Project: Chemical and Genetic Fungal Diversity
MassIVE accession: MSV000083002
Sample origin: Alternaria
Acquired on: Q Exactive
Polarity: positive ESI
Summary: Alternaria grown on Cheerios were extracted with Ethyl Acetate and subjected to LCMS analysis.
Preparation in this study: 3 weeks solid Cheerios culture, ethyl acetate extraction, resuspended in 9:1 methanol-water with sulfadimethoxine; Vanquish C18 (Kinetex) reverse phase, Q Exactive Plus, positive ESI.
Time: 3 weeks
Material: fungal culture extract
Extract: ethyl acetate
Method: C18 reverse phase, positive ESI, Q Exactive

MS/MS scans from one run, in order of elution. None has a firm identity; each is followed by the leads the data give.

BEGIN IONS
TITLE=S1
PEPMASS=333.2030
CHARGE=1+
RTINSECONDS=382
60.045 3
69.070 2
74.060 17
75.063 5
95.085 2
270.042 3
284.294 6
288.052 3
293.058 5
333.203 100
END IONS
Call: Best ion formula, uncertain: C18H30NaO4+. This scan alone may not settle the call.

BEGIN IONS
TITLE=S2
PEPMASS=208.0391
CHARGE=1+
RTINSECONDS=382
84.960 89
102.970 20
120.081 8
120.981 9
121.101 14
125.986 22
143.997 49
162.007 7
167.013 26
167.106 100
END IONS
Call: Probably not a sample metabolite as such: calcium adduct ion, CaC7H10N3O2+.

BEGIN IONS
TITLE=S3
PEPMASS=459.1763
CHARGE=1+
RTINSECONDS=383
69.070 7 C5H9+
119.085 11 C9H11+
296.065 100 C15H13NaO5+•
297.069 13
441.305 4
459.177 18 C26H28NaO6+ (precursor)
END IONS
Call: Likely formula C26H28O6 ([M+Na]+, ion C26H28NaO6+).
